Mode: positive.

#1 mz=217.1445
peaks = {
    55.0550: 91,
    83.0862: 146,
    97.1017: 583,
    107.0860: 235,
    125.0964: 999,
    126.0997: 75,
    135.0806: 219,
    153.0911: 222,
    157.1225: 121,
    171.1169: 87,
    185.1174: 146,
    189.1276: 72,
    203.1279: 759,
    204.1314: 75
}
[M+H]+ of C11H20O4; a weak lead is 10-Methoxy-10-oxodecanoic acid, COC(=O)CCCCCCCCC(=O)O or something close to it. Elutes at 539 s.
Possible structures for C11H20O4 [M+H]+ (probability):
- Dimethyl azelate, COC(=O)CCCCCCCC(=O)OC (16%)
- azelaic acid monoethyl ester, CCOC(=O)CCCCCCCC(=O)O (7%)
- 10-Methoxy-10-oxodecanoic acid, COC(=O)CCCCCCCCC(=O)O (6%)
- not listed (71%)
Annotated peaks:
- 55.0550: C4H7+ (loss of C7H14O4)
- 83.0862: C6H11+ (loss of C5H10O4)
- 97.1017: C7H13+ (loss of C4H8O4)
- 107.0860: C8H11+ (loss of C3H10O4)
- 125.0964: C8H13O+ (loss of C3H8O3)
- 135.0806: C9H11O+ (loss of C2H10O3)
- 153.0911: C9H13O2+ (loss of C2H8O2)
- 157.1225: C9H17O2+ (loss of C2H4O2)
- 185.1174: C10H17O3+ (loss of CH4O)
- 203.1279: C10H19O4+ (loss of CH2)

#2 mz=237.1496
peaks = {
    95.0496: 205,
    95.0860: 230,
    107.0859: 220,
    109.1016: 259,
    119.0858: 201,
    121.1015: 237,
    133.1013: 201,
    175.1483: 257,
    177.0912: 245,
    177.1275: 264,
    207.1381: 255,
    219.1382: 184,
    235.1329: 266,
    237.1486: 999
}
Ion formula C14H21O3+; adduct and structure open. Elutes at 506 s.
Annotated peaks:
- 95.0496: C6H7O+ (loss of C8H14O2)
- 95.0860: C7H11+ (loss of C7H10O3)
- 107.0859: C8H11+ (loss of C6H10O3)
- 109.1016: C8H13+ (loss of C6H8O3)
- 119.0858: C9H11+ (loss of C5H10O3)
- 121.1015: C9H13+ (loss of C5H8O3)
- 133.1013: C10H13+ (loss of C4H8O3)
- 175.1483: C13H19+ (loss of CH2O3)
- 177.0912: C11H13O2+ (loss of C3H8O)
- 177.1275: C12H17O+ (loss of C2H4O2)
- 207.1381: C13H19O2+ (loss of CH2O)
- 219.1382: C14H19O2+ (loss of H2O)
- 237.1486: C14H21O3+ precursor

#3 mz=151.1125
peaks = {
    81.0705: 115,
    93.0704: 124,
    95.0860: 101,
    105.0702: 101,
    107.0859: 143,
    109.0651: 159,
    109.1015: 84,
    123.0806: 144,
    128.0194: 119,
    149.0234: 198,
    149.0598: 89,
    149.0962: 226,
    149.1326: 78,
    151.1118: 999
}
Ion formula C10H15O+; adduct and structure open. Elutes at 519 s.
Annotated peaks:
- 81.0705: C6H9+ (loss of C4H6O)
- 93.0704: C7H9+ (loss of C3H6O)
- 95.0860: C7H11+ (loss of C3H4O)
- 105.0702: C8H9+ (loss of C2H6O)
- 107.0859: C8H11+ (loss of C2H4O)
- 109.0651: C7H9O+ (loss of C3H6)
- 109.1015: C8H13+ (loss of C2H2O)
- 123.0806: C8H11O+ (loss of C2H4)
- 151.1118: C10H15O+ precursor

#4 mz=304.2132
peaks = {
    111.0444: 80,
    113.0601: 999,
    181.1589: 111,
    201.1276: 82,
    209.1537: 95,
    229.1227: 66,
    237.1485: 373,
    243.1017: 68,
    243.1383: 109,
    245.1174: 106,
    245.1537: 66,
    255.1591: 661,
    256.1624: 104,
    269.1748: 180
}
Ion C15H30NO5+, likely [M+NH4]+ of C15H26O5; structure open. Elutes at 513 s.
Annotated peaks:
- 111.0444: C6H7O2+ (loss of C9H23NO3)
- 113.0601: C6H9O2+ (loss of C9H21NO3)
- 181.1589: C12H21O+ (loss of C3H9NO4)
- 201.1276: C14H17O+ (loss of CH13NO4)
- 209.1537: C13H21O2+ (loss of C2H9NO3)
- 237.1485: C14H21O3+ (loss of CH9NO2)
- 255.1591: C14H23O4+ (loss of CH7NO)
- 269.1748: C15H25O4+ (loss of H2O + NH3)

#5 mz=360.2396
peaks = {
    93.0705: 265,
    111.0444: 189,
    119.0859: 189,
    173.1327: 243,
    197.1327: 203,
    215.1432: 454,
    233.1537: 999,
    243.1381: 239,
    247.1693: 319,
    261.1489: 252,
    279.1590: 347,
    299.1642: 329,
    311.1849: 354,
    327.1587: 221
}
Ion formula probably C18H34NO6+. Elutes at 533 s.
Annotated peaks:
- 93.0705: C7H9+
- 111.0444: C6H7O2+
- 119.0859: C9H11+
- 173.1327: C13H17+ (loss of C5H17NO6)
- 197.1327: C15H17+ (loss of C3H17NO6)
- 215.1432: C15H19O+ (loss of C3H15NO5)
- 233.1537: C15H21O2+ (loss of C3H13NO4)
- 243.1381: C16H19O2+ (loss of C2H15NO4)
- 247.1693: C16H23O2+ (loss of C2H11NO4)
- 261.1489: C16H21O3+ (loss of C2H13NO3)
- 279.1590: C16H23O4+ (loss of C2H11NO2)
- 311.1849: C17H27O5+ (loss of CH7NO)

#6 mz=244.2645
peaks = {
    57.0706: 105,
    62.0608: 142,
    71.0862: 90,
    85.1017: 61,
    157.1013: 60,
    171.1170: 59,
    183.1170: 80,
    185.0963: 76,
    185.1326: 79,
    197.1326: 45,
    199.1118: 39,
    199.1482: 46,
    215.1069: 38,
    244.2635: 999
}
Ion C15H34NO+, likely [M+H]+ of C15H33NO; structure open. Elutes at 533 s.

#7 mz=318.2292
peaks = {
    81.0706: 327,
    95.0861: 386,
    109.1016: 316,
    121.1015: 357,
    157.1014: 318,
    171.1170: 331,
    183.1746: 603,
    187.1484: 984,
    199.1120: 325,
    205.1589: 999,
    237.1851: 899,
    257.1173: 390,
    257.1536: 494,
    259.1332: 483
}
Ion formula probably C16H32NO5+. Elutes at 526 s.

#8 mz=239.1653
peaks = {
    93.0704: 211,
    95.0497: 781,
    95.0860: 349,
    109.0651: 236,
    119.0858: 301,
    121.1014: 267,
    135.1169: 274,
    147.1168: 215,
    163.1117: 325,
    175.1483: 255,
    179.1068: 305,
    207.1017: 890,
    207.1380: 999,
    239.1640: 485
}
Ion C14H23O3+, likely [M+H]+ of C14H22O3; structure open. Elutes at 503 s.
Annotated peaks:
- 93.0704: C7H9+ (loss of C7H14O3)
- 95.0497: C6H7O+ (loss of C8H16O2)
- 95.0860: C7H11+ (loss of C7H12O3)
- 109.0651: C7H9O+ (loss of C7H14O2)
- 119.0858: C9H11+ (loss of C5H12O3)
- 121.1014: C9H13+ (loss of C5H10O3)
- 135.1169: C10H15+ (loss of C4H8O3)
- 147.1168: C11H15+ (loss of C3H8O3)
- 163.1117: C11H15O+ (loss of C3H8O2)
- 175.1483: C13H19+ (loss of CH2O2 + H2O)
- 179.1068: C11H15O2+ (loss of C3H8O)
- 207.1380: C13H19O2+ (loss of CH4O)
- 239.1640: C14H23O3+ precursor

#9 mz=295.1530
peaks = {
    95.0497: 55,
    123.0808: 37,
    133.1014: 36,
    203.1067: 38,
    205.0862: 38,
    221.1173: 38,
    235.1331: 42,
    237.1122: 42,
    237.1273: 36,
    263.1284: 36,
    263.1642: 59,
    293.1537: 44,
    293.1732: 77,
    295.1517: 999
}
Ion C14H24NaO5+, likely [M+Na]+ of C14H24O5; structure open. Another ion of the same compound would help confirm this. Elutes at 511 s.
Annotated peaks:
- 95.0497: C6H7O+
- 123.0808: C8H11O+ (loss of C6H13NaO4)
- 133.1014: C10H13+ (loss of C4H11NaO5)
- 203.1067: C13H15O2+ (loss of CH9NaO3)
- 221.1173: C13H17O3+ (loss of CH7NaO2)
- 235.1331: C14H19O3+ (loss of H5NaO2)
- 295.1517: C14H24NaO5+ precursor

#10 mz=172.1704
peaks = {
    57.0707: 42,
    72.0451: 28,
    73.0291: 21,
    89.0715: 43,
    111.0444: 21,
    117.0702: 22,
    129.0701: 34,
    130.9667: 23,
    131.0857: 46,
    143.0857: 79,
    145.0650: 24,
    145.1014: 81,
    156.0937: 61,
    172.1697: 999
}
Ion C10H22NO+, likely [M+H]+ of C10H21NO; structure open. Elutes at 527 s.

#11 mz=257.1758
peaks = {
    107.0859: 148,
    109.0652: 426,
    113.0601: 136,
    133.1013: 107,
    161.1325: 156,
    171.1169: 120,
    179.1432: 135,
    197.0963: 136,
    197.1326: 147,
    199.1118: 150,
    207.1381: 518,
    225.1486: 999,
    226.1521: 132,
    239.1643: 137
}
Ion C14H25O4+, likely [M+H]+ of C14H24O4; structure open. Elutes at 508 s.
Annotated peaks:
- 107.0859: C8H11+ (loss of C6H14O4)
- 109.0652: C7H9O+ (loss of C7H16O3)
- 113.0601: C6H9O2+ (loss of C8H16O2)
- 133.1013: C10H13+ (loss of C4H12O4)
- 161.1325: C12H17+ (loss of C2H8O4)
- 171.1169: C13H15+ (loss of CH10O4)
- 179.1432: C12H19O+ (loss of C2H6O3)
- 207.1381: C13H19O2+ (loss of CH6O2)
- 225.1486: C13H21O3+ (loss of CH4O)
- 239.1643: C14H23O3+ (loss of H2O)

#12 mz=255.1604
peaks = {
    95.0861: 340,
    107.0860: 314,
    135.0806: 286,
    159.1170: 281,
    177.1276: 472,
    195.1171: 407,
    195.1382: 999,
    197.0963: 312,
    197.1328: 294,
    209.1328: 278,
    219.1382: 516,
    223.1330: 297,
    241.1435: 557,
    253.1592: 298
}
Ion formula probably C14H23O4+. Elutes at 527 s.
Possible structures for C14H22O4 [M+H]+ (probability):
- aspergillide A, CC1CCCC=CC2CCC(O)C(CC(=O)O1)O2 (14%)
- CC1CCC2C(C)OC3OC4(C)CCC1C32OO4 (3%)
- not listed (83%)
Annotated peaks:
- 95.0861: C7H11+ (loss of C7H12O4)
- 107.0860: C8H11+ (loss of C6H12O4)
- 135.0806: C9H11O+ (loss of C5H12O3)
- 159.1170: C12H15+ (loss of C2H8O4)
- 177.1276: C12H17O+ (loss of C2H6O3)
- 195.1382: C12H19O2+ (loss of C2H4O2)
- 219.1382: C14H19O2+ (loss of 2 H2O)
- 223.1330: C13H19O3+ (loss of CH4O)
- 241.1435: C13H21O4+ (loss of CH2)

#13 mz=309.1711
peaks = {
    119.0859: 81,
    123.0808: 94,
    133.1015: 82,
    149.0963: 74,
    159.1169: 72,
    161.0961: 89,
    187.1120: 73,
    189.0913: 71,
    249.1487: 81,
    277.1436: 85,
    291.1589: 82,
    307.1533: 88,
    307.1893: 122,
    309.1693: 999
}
Ion C17H25O5+, likely [M+H]+ of C17H24O5; structure open. Elutes at 529 s.
Annotated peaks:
- 119.0859: C9H11+ (loss of C8H14O5)
- 123.0808: C8H11O+ (loss of C9H14O4)
- 133.1015: C10H13+ (loss of C7H12O5)
- 149.0963: C10H13O+ (loss of C7H12O4)
- 159.1169: C12H15+ (loss of C5H10O5)
- 161.0961: C11H13O+ (loss of C6H12O4)
- 187.1120: C13H15O+ (loss of C4H10O4)
- 189.0913: C12H13O2+ (loss of C5H12O3)
- 249.1487: C15H21O3+ (loss of C2H4O2)
- 277.1436: C16H21O4+ (loss of CH4O)
- 291.1589: C17H23O4+ (loss of H2O)
- 309.1693: C17H25O5+ precursor

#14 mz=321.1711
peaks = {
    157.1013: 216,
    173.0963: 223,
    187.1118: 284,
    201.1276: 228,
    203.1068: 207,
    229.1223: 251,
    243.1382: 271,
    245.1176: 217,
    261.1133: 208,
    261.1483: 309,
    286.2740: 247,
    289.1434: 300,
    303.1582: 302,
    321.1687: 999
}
Ion C18H25O5+, likely [M+H]+ of C18H24O5; structure open. Elutes at 519 s.
Annotated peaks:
- 157.1013: C12H13+ (loss of C6H12O5)
- 173.0963: C12H13O+ (loss of C6H12O4)
- 187.1118: C13H15O+ (loss of C5H10O4)
- 201.1276: C14H17O+ (loss of C4H8O4)
- 203.1068: C13H15O2+ (loss of C5H10O3)
- 229.1223: C15H17O2+ (loss of C3H8O3)
- 243.1382: C16H19O2+ (loss of C2H6O3)
- 245.1176: C15H17O3+ (loss of C3H8O2)
- 261.1133: C15H17O4+ (loss of C3H8O)
- 261.1483: C16H21O3+ (loss of C2H4O2)
- 289.1434: C17H21O4+ (loss of CH4O)
- 321.1687: C18H25O5+ precursor

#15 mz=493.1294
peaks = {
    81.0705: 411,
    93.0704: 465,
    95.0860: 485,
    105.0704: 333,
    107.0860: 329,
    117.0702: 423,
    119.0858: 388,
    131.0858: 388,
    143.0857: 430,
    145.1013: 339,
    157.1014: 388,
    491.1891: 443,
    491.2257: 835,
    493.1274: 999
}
Low-mass fragments fit 157.1014 C12H13+, 145.1013 C11H13+, 143.0857 C11H11+, 131.0858 C10H11+, 119.0858 C9H11+, 117.0702 C9H9+, 107.0860 C8H11+, 105.0704 C8H9+, 95.0860 C7H11+, 93.0704 C7H9+, 81.0705 C6H9+. Elutes at 519 s.

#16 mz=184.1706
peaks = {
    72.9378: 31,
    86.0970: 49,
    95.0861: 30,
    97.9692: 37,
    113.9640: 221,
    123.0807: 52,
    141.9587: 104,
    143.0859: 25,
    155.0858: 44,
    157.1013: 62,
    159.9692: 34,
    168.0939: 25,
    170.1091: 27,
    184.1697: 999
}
Ion formula C11H22NO+; adduct and structure open. Elutes at 514 s.

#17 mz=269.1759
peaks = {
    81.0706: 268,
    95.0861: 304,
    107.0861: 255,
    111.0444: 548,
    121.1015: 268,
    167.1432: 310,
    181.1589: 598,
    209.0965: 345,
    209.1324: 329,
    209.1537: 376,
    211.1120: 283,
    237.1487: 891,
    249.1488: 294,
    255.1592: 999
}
Ion C15H25O4+, likely [M+H]+ of C15H24O4; structure open. Elutes at 513 s.
Annotated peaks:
- 81.0706: C6H9+ (loss of C9H16O4)
- 95.0861: C7H11+ (loss of C8H14O4)
- 107.0861: C8H11+ (loss of C7H14O4)
- 111.0444: C6H7O2+ (loss of C9H18O2)
- 121.1015: C9H13+ (loss of C6H12O4)
- 167.1432: C11H19O+ (loss of C4H6O3)
- 181.1589: C12H21O+ (loss of C3H4O3)
- 209.1537: C13H21O2+ (loss of C2H4O2)
- 237.1487: C14H21O3+ (loss of CH4O)
- 255.1592: C14H23O4+ (loss of CH2)

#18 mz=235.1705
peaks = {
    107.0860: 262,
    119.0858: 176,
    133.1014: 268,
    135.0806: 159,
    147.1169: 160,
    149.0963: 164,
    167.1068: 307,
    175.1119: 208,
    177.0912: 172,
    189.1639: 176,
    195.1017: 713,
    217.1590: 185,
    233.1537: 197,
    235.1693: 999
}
Ion C15H23O2+, likely [M+H]+ of C15H22O2; structure open. Elutes at 532 s.
Annotated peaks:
- 107.0860: C8H11+ (loss of C7H12O2)
- 119.0858: C9H11+ (loss of C6H12O2)
- 133.1014: C10H13+ (loss of C5H10O2)
- 135.0806: C9H11O+ (loss of C6H12O)
- 147.1169: C11H15+ (loss of C4H8O2)
- 149.0963: C10H13O+ (loss of C5H10O)
- 167.1068: C10H15O2+ (loss of C5H8)
- 175.1119: C12H15O+ (loss of C3H8O)
- 177.0912: C11H13O2+ (loss of C4H10)
- 189.1639: C14H21+ (loss of CH2O2)
- 217.1590: C15H21O+ (loss of H2O)
- 235.1693: C15H23O2+ precursor

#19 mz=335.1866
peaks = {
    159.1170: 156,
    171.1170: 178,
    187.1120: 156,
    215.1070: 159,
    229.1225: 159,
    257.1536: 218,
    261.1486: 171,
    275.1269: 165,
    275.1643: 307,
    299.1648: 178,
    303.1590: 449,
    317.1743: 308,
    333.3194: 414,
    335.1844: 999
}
Ion C19H27O5+, likely [M+H]+ of C19H26O5; structure open. Elutes at 538 s.
Annotated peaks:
- 159.1170: C12H15+ (loss of C7H12O5)
- 171.1170: C13H15+ (loss of C6H12O5)
- 187.1120: C13H15O+ (loss of C6H12O4)
- 215.1070: C14H15O2+ (loss of C5H12O3)
- 229.1225: C15H17O2+ (loss of C4H10O3)
- 257.1536: C17H21O2+ (loss of C2H6O3)
- 261.1486: C16H21O3+ (loss of C3H6O2)
- 275.1643: C17H23O3+ (loss of C2H4O2)
- 299.1648: C19H23O3+ (loss of 2 H2O)
- 303.1590: C18H23O4+ (loss of CH4O)
- 317.1743: C19H25O4+ (loss of H2O)
- 335.1844: C19H27O5+ precursor

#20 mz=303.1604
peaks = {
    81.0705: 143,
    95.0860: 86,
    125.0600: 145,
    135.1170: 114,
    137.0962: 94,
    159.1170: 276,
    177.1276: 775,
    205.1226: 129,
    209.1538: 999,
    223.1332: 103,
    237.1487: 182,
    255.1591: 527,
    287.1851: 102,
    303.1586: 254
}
Ion formula C18H23O4+; adduct and structure open. Elutes at 536 s.
Annotated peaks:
- 81.0705: C6H9+
- 95.0860: C7H11+
- 125.0600: C7H9O2+ (loss of C11H14O2)
- 135.1170: C10H15+ (loss of C8H8O4)
- 137.0962: C9H13O+ (loss of C9H10O3)
- 159.1170: C12H15+ (loss of C6H8O4)
- 177.1276: C12H17O+ (loss of C6H6O3)
- 205.1226: C13H17O2+ (loss of C5H6O2)
- 223.1332: C13H19O3+ (loss of C5H4O)
- 237.1487: C14H21O3+ (loss of C4H2O)
- 303.1586: C18H23O4+ precursor

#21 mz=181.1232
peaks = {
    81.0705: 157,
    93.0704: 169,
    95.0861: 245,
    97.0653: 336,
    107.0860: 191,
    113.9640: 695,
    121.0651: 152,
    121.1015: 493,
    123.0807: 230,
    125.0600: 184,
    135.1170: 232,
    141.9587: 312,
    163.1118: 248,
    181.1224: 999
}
Ion C11H17O2+, likely [M+H]+ of C11H16O2; structure open. Elutes at 512 s.
Annotated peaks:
- 81.0705: C6H9+ (loss of C5H8O2)
- 93.0704: C7H9+ (loss of C4H8O2)
- 95.0861: C7H11+ (loss of C4H6O2)
- 97.0653: C6H9O+ (loss of C5H8O)
- 107.0860: C8H11+ (loss of C3H6O2)
- 121.0651: C8H9O+ (loss of C3H8O)
- 121.1015: C9H13+ (loss of C2H4O2)
- 123.0807: C8H11O+ (loss of C3H6O)
- 125.0600: C7H9O2+ (loss of C4H8)
- 135.1170: C10H15+ (loss of CH2O2)
- 163.1118: C11H15O+ (loss of H2O)
- 181.1224: C11H17O2+ precursor

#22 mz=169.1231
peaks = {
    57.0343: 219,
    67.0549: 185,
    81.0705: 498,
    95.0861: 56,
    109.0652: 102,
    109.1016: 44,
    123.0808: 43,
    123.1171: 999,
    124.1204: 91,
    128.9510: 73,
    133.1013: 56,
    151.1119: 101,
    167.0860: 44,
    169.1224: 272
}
Ion C10H17O2+, likely [M+H]+ of C10H16O2; structure open. Elutes at 508 s.
Possible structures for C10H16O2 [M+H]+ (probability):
- Chrysanthemic acid, CC(C)=CC1C(C(=O)O)C1(C)C (5%)
- CC1COC(=O)C2C(C)CCC12 (5%)
- not listed (90%)
Annotated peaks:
- 57.0343: C3H5O+ (loss of C7H12O)
- 67.0549: C5H7+ (loss of C5H10O2)
- 81.0705: C6H9+ (loss of C4H8O2)
- 95.0861: C7H11+ (loss of C3H6O2)
- 109.0652: C7H9O+ (loss of C3H8O)
- 109.1016: C8H13+ (loss of C2H4O2)
- 123.0808: C8H11O+ (loss of C2H6O)
- 123.1171: C9H15+ (loss of CH2O2)
- 133.1013: C10H13+ (loss of 2 H2O)
- 151.1119: C10H15O+ (loss of H2O)
- 169.1224: C10H17O2+ precursor

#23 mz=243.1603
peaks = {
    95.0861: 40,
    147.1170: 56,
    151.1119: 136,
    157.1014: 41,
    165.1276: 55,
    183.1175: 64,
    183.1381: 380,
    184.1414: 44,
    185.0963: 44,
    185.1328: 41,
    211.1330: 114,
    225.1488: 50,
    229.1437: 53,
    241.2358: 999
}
Ion formula probably C13H23O4+. Elutes at 528 s.

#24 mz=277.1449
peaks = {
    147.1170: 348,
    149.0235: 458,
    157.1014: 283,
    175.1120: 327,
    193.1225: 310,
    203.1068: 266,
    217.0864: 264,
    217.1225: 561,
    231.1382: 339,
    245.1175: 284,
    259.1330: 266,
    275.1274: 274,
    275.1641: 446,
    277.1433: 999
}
Ion C16H21O4+, likely [M+H]+ of C16H20O4; structure open. Elutes at 526 s.
Annotated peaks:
- 147.1170: C11H15+ (loss of C5H6O4)
- 149.0235: C8H5O3+ (loss of C8H16O)
- 157.1014: C12H13+ (loss of C4H8O4)
- 175.1120: C12H15O+ (loss of C4H6O3)
- 193.1225: C12H17O2+ (loss of C4H4O2)
- 203.1068: C13H15O2+ (loss of C3H6O2)
- 217.0864: C13H13O3+ (loss of C3H8O)
- 217.1225: C14H17O2+ (loss of C2H4O2)
- 231.1382: C15H19O2+ (loss of CH2O2)
- 245.1175: C15H17O3+ (loss of CH4O)
- 259.1330: C16H19O3+ (loss of H2O)
- 277.1433: C16H21O4+ precursor

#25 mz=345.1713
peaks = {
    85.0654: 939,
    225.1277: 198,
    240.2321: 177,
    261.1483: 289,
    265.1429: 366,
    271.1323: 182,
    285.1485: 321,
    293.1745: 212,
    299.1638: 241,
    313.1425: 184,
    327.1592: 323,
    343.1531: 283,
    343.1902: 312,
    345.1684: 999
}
Precursor loses H2O to 327.1592, C2H4O2 to 285.1485. Low-mass fragments fit 85.0654 C5H9O+. Elutes at 507 s.

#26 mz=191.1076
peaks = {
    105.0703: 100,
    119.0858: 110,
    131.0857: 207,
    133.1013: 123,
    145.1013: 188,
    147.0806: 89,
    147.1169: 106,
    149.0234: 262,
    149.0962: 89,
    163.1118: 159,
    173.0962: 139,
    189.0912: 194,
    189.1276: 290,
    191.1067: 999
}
Ion formula C12H15O2+; adduct and structure open. Elutes at 509 s.
Annotated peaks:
- 105.0703: C8H9+ (loss of C4H6O2)
- 119.0858: C9H11+ (loss of C3H4O2)
- 131.0857: C10H11+ (loss of C2H4O2)
- 133.1013: C10H13+ (loss of C2H2O2)
- 145.1013: C11H13+ (loss of CH2O2)
- 147.0806: C10H11O+ (loss of C2H4O)
- 147.1169: C11H15+ (loss of CO2)
- 149.0962: C10H13O+ (loss of C2H2O)
- 163.1118: C11H15O+ (loss of CO)
- 173.0962: C12H13O+ (loss of H2O)
- 191.1067: C12H15O2+ precursor

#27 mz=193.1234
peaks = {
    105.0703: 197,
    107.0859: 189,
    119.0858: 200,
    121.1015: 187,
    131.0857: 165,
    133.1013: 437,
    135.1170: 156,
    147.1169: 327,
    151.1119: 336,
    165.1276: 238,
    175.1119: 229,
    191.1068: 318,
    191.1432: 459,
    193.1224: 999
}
Ion formula C12H17O2+; adduct and structure open. Elutes at 536 s.
Annotated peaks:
- 105.0703: C8H9+ (loss of C4H8O2)
- 107.0859: C8H11+ (loss of C4H6O2)
- 119.0858: C9H11+ (loss of C3H6O2)
- 121.1015: C9H13+ (loss of C3H4O2)
- 131.0857: C10H11+ (loss of C2H6O2)
- 133.1013: C10H13+ (loss of C2H4O2)
- 135.1170: C10H15+ (loss of C2H2O2)
- 147.1169: C11H15+ (loss of CH2O2)
- 151.1119: C10H15O+ (loss of C2H2O)
- 165.1276: C11H17O+ (loss of CO)
- 175.1119: C12H15O+ (loss of H2O)
- 193.1224: C12H17O2+ precursor

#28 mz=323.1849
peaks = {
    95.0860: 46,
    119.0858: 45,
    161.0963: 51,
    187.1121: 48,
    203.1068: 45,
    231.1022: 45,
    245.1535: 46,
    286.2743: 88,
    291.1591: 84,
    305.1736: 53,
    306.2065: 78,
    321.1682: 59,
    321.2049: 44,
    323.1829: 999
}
Ion formula probably C16H28NaO5+. Another ion of the same compound would help confirm this. Elutes at 536 s.
Annotated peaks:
- 95.0860: C7H11+
- 119.0858: C9H11+
- 161.0963: C11H13O+ (loss of C5H15NaO4)
- 187.1121: C13H15O+ (loss of C3H13NaO4)
- 203.1068: C13H15O2+ (loss of C3H13NaO3)
- 245.1535: C16H21O2+ (loss of H7NaO3)
- 291.1591: C15H24NaO4+ (loss of CH4O)
- 305.1736: C16H26NaO4+ (loss of H2O)
- 323.1829: C16H28NaO5+ precursor

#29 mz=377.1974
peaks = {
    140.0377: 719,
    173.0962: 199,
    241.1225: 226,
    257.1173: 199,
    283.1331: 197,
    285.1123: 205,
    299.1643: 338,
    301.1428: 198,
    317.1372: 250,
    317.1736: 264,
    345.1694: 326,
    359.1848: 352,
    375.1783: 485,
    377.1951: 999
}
Ion C21H29O6+, likely [M+H]+ of C21H28O6; structure open. Elutes at 506 s.
Annotated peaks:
- 173.0962: C12H13O+
- 241.1225: C16H17O2+ (loss of C5H12O4)
- 257.1173: C16H17O3+ (loss of C5H12O3)
- 283.1331: C18H19O3+ (loss of C3H10O3)
- 299.1643: C19H23O3+ (loss of C2H6O3)
- 345.1694: C20H25O5+ (loss of CH4O)
- 359.1848: C21H27O5+ (loss of H2O)
- 377.1951: C21H29O6+ precursor

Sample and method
Listed for the study as a whole: Synechococcus, environmental samples
Mass spectrometer: Q Exactive HF-X
Study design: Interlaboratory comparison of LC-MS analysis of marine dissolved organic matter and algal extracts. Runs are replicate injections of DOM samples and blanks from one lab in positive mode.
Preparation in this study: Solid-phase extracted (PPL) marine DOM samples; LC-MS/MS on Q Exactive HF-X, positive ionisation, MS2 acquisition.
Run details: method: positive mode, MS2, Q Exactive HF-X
Data set: DOM Interlab-LCMS 2021 - lab 18
